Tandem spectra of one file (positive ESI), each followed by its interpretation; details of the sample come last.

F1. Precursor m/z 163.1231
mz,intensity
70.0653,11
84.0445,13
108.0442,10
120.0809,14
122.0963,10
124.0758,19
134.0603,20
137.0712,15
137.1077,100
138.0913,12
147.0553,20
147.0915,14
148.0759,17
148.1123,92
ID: Composition C10H15N2+; not identified further. Retention 83 s.

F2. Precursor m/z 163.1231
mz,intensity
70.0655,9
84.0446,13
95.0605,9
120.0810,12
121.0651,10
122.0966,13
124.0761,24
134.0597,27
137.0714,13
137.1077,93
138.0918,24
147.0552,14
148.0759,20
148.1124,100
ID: Composition C10H15N2+; not identified further. Retention 83 s.

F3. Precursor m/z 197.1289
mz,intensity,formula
70.0656,11,C4H8N+
72.0812,100,C4H10N+
86.0967,14,C5H12N+
100.0394,7,C4H6NO2+
100.0756,8,C5H10NO+
115.0871,7,C5H11N2O+
126.0917,8,C7H12NO+
129.1026,60,C6H13N2O+
130.9670,8,
139.0869,13,C7H11N2O+
139.1231,10,C8H15N2+
153.1026,7,C8H13N2O+
154.0863,7,C8H12NO2+
181.1342,7,
ID: Best ion formula, uncertain: C10H17N2O2+. Retention 84 s.

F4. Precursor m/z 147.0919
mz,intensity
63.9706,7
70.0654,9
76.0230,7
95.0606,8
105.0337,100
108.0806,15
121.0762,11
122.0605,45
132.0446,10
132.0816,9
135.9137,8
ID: Best ion formula, uncertain: C9H11N2+. Another ion of the same compound would help confirm this. Much of the strong signal is not assigned to this ion. Retention 84 s.

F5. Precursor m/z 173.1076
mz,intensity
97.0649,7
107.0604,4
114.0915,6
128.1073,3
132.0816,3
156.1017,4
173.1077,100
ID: Best ion formula, uncertain: C11H13N2+. A better scan would help confirm this. Retention 85 s.

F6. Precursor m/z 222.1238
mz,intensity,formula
70.0655,100,C4H8N+
86.0967,8,C5H12N+
99.0554,17,C4H7N2O+
127.0505,50,C5H7N2O2+
139.0871,12,C7H11N2O+
140.0710,99,C7H10NO2+
140.1436,11,
145.0613,12,
150.0916,21,C9H12NO+
155.0453,9,
165.1026,14,C9H13N2O+
179.1183,8,C10H15N2O+
192.0629,9,
207.1496,26,
ID: Best ion formula, uncertain: C11H16N3O2+. Retention 86 s.

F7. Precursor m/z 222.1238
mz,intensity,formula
70.0655,100,C4H8N+
86.0966,9,C5H12N+
99.0555,17,C4H7N2O+
127.0505,48,C5H7N2O2+
139.0868,10,C7H11N2O+
140.0710,87,C7H10NO2+
145.0611,17,
150.0919,17,C9H12NO+
155.0457,10,
165.1023,15,C9H13N2O+
179.1184,8,C10H15N2O+
192.0630,11,
195.1131,8,C10H15N2O2+
207.1497,23,
ID: Best ion formula, uncertain: C11H16N3O2+. Retention 86 s.

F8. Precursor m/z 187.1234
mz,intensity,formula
57.0704,4,C4H9+
70.0654,7,C4H8N+
85.0762,4,C4H9N2+
86.0602,18,
103.0864,10,
109.0648,6,
111.0806,9,
120.0809,5,C8H10N+
125.0962,10,
153.0912,5,
158.0964,4,C11H12N+
170.1543,4,
171.0917,45,C11H11N2+
187.1234,100,C12H15N2+ precursor
ID: Best ion formula, uncertain: C12H15N2+. This spectrum alone may not be enough to confirm it. Retention 86 s.

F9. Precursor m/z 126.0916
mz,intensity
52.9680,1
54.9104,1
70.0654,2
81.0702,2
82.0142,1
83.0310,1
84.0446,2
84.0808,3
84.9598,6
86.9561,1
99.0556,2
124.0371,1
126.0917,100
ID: Best ion formula, uncertain: C7H12NO+. Retention 86 s.

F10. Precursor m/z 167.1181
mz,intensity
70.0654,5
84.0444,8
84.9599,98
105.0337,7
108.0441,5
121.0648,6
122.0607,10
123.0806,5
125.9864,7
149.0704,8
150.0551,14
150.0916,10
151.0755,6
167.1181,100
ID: Composition C9H15N2O+; not identified further. Retention 87 s.

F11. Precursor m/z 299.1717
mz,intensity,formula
70.0655,42,C4H8N+
72.0812,21,C4H10N+
75.0556,100,C2H7N2O+
84.0447,12,C4H6NO+
84.0808,10,C5H10N+
86.0966,45,C5H12N+
115.0869,11,C5H11N2O+
127.0867,9,C6H11N2O+
129.0661,11,C5H9N2O2+
129.1025,41,C6H13N2O+
155.0817,7,C7H11N2O2+
171.1496,29,C9H19N2O+
197.1287,59,C10H17N2O2+
225.1241,25,C11H17N2O3+
ID: C13H23N4O4+; most likely C13H22N4O4 as [M+H]+. No structure assigned. Retention 87 s.

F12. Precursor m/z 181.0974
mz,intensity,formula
56.0500,13,C3H6N+
70.0655,44,C4H8N+
94.0287,45,C5H4NO+
98.0602,27,C5H8NO+
105.0335,18,C7H5O+
114.0915,49,C6H12NO+
120.0809,44,C8H10N+
136.0761,28,C8H10NO+
139.0874,17,C7H11N2O+
153.1026,81,C8H13N2O+
163.0868,22,C9H11N2O+
164.0706,40,C9H10NO2+
164.1072,100,
181.0974,81,C9H13N2O2+ precursor
ID: Composition C9H13N2O2+; not identified further. Retention 88 s.

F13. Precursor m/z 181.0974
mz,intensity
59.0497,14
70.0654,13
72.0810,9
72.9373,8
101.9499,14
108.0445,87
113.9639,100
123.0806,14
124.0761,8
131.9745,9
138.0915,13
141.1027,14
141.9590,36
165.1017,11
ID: Composition C9H13N2O2+; not identified further. A better scan would help confirm this. Retention 88 s.

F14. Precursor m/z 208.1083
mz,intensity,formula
70.0655,100,C4H8N+
88.0758,29,C4H10NO+
93.0448,6,C5H5N2+
109.0763,4,C6H9N2+
113.0711,4,C5H9N2O+
148.0759,7,C9H10NO+
163.0863,10,C9H11N2O+
163.1230,5,
165.1027,21,C9H13N2O+
176.0822,17,C9H10N3O+
190.1222,13,
191.0820,13,C10H11N2O2+
191.1181,24,
208.1118,13,
ID: Best ion formula, uncertain: C10H14N3O2+. Retention 89 s.

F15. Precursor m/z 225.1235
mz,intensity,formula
70.0655,45,C4H8N+
72.0811,52,C4H10N+
84.0446,55,C4H6NO+
86.0966,100,C5H12N+
87.0998,11,
99.0552,9,C4H7N2O+
127.0505,13,C5H7N2O2+
127.0869,61,C6H11N2O+
129.0660,10,C5H9N2O2+
141.0665,10,C6H9N2O2+
155.0820,14,C7H11N2O2+
169.1343,22,C9H17N2O+
197.1286,14,C10H17N2O2+
209.1288,7,
ID: C11H17N2O3+; most likely C11H16N2O3 as [M+H]+. No structure assigned. Retention 89 s.

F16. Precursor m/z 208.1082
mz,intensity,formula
58.0657,21,C3H8N+
70.0655,64,C4H8N+
72.0811,27,C4H10N+
84.0809,23,C5H10N+
86.0970,13,
105.0337,56,C7H5O+
149.0601,100,C9H9O2+
150.0917,18,C9H12NO+
151.0865,16,C8H11N2O+
165.1021,39,C9H13N2O+
191.1188,19,
192.1388,22,
193.0979,55,
193.1340,52,
ID: Composition C10H14N3O2+; not identified further. A better scan would help confirm this. Retention 90 s.

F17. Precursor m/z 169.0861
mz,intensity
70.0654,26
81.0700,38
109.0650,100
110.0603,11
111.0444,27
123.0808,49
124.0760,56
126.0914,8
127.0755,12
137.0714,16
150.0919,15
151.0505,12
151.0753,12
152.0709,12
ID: Mass differences fit H2O to 151.0753, C2H2O to 127.0755, CH2O2 to 123.0808, C2H4O2 to 109.0650. Small ions: 137.0714 C7H9N2O+, 127.0755 C7H11O2+, 124.0760 C7H10NO+, 123.0808 C8H11O+, 111.0444 C6H7O2+, 110.0603 C6H8NO+, 109.0650 C7H9O+, 81.0700 C6H9+. Retention 90 s.

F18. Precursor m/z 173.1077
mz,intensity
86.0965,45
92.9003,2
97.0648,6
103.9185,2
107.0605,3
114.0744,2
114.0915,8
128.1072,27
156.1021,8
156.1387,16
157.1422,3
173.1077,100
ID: Best ion formula, uncertain: C11H13N2+. Retention 90 s.

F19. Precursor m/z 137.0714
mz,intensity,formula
70.0653,20,C4H8N+
82.0652,16,C5H8N+
84.0807,14,
93.0700,30,
94.0287,38,C5H4NO+
94.0654,100,C6H8N+
95.0321,99,
95.0856,15,
96.0807,30,
97.0650,20,C6H9O+
110.0964,19,
111.0916,15,
111.9684,22,
124.0638,72,C6H8N2O+•
ID: Best ion formula, uncertain: C7H9N2O+. Retention 90 s.

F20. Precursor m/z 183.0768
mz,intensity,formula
72.0810,4,
72.9375,5,
101.9502,7,
108.0445,100,C6H6NO+
113.9640,47,
123.0806,7,
124.0761,6,C7H10NO+
131.9746,7,
138.0917,6,
141.1023,7,
141.9588,13,
159.9696,4,
164.0700,5,
166.0867,5,
ID: C8H11N2O3+; most likely C8H10N2O3 as [M+H]+. No structure assigned. Retention 91 s.

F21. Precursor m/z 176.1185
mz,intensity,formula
70.0654,1,C4H8N+
91.0537,2,C7H7+
94.0652,2,C6H8N+
95.0605,2,C5H7N2+
107.0602,2,C6H7N2+
109.0762,3,C6H9N2+
112.9206,1,
120.0560,2,C6H6N3+
128.9509,2,
148.0865,2,C8H10N3+
149.0711,2,
158.0967,4,
159.0912,2,C10H11N2+
176.1185,100,C10H14N3+ precursor
ID: Best ion formula, uncertain: C10H14N3+. Retention 91 s.
Ranked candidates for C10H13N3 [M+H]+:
  2,7,13-triazatricyclo[7.4.0.03,7]trideca-1(9),10,12-triene, c1cnc2c(c1)CN1CCCC1N2: 0.17
  2,4-dimethyl-3H-cyclohepta[d]imidazol-4-amine, Cc1nc2c([nH]1)C(C)(N)C=CC=C2: 0.06
  6-cyclobutyl-5,7-dihydropyrrolo[3,4-d]pyrimidine, c1ncc2c(n1)CN(C1CCC1)C2: 0.05
  not listed: 0.72

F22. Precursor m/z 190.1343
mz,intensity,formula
70.0655,100,C4H8N+
86.0968,7,C5H12N+
95.0608,5,C5H7N2+
109.0770,4,
110.0606,5,
120.0810,13,C8H10N+
123.0915,12,C7H11N2+
146.0605,28,
147.0927,6,C9H11N2+
162.1031,4,C9H12N3+
163.0875,8,
172.0763,5,
173.1073,14,C11H13N2+
190.1355,86,C11H16N3+ precursor
ID: Best ion formula, uncertain: C11H16N3+. Retention 91 s.

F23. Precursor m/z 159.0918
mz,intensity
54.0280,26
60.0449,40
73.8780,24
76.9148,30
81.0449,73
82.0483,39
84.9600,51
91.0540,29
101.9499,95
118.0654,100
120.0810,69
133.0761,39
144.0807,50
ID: Best ion formula, uncertain: C10H11N2+. A better scan would help confirm this. Retention 91 s.

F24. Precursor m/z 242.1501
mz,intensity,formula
70.0656,3,
84.0446,39,C4H6NO+
86.0966,100,C5H12N+
113.0712,4,C5H9N2O+
129.0664,16,C5H9N2O2+
129.1023,6,C6H13N2O+
131.1181,5,C6H15N2O+
141.0661,17,C6H9N2O2+
149.0717,6,C8H9N2O+
187.2050,3,
197.1290,100,C10H17N2O2+
198.1328,6,
225.1032,3,
225.1238,6,C11H17N2O3+
ID: [M+H]+ of C11H19N3O3; a weak lead is CC(C)CC1NC(=O)C(CCC(N)=O)NC1=O or something close to it. Class: Carboxylic acids and derivatives. Retention 92 s.
Ranked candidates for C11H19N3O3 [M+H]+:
  CC(C)CC1NC(=O)C(CCC(N)=O)NC1=O: 0.51
  CC(C)CC(NC(=O)C1CCC(=O)N1)C(N)=O: 0.14
  not listed: 0.35

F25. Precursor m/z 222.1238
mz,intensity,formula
70.0655,42,C4H8N+
72.0811,36,C4H10N+
84.0446,51,C4H6NO+
86.0966,100,C5H12N+
99.0921,10,C5H11N2+
126.0549,10,C6H8NO2+
127.0505,9,C5H7N2O2+
127.0868,14,C6H11N2O+
151.0864,9,C8H11N2O+
179.1184,9,C10H15N2O+
197.1281,16,
206.1306,11,
207.1130,13,
207.1488,10,
ID: Best ion formula, uncertain: C11H16N3O2+. A better scan would help confirm this. Retention 92 s.

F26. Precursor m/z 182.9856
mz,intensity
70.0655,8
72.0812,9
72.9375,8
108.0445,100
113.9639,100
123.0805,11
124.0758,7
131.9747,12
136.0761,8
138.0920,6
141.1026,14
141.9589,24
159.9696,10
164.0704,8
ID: Likely iron adduct ion: FeC5H7N2O2+. Retention 92 s.

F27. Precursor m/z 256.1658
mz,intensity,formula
68.0499,9,C4H6N+
70.0655,27,C4H8N+
72.0811,16,C4H10N+
86.0602,100,C4H8NO+
86.0965,15,C5H12N+
105.0339,9,C7H5O+
115.0866,13,C5H11N2O+
129.1025,47,C6H13N2O+
143.0819,28,C6H11N2O2+
143.1182,28,C7H15N2O+
149.0600,22,C9H9O2+
155.0814,30,C7H11N2O2+
171.0764,26,C7H11N2O3+
172.1082,18,C7H14N3O2+
ID: C12H22N3O3+; most likely C12H21N3O3 as [M+H]+. No structure assigned. Retention 92 s.

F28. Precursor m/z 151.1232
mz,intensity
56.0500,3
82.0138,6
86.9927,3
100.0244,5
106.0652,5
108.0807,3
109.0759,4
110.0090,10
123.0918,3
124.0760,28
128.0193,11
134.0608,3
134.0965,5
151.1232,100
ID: Best ion formula, uncertain: C9H15N2+. A better scan would help confirm this. Retention 93 s.

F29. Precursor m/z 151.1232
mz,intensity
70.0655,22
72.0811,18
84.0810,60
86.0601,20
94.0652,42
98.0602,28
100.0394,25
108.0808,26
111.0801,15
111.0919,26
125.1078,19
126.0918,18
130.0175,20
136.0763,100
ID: Best ion formula, uncertain: C9H15N2+. Retention 93 s.

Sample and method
Species: Homo sapiens
Acquired on: Q Exactive
Preparation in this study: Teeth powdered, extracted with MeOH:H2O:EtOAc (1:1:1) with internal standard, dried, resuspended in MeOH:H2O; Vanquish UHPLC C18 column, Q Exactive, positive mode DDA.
Treatment: hydrogen peroxide bleaching
Method: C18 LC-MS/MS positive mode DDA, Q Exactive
Material: tooth crown (enamel and dentin)
Data set: phase 3 300 human teeth samples
MassIVE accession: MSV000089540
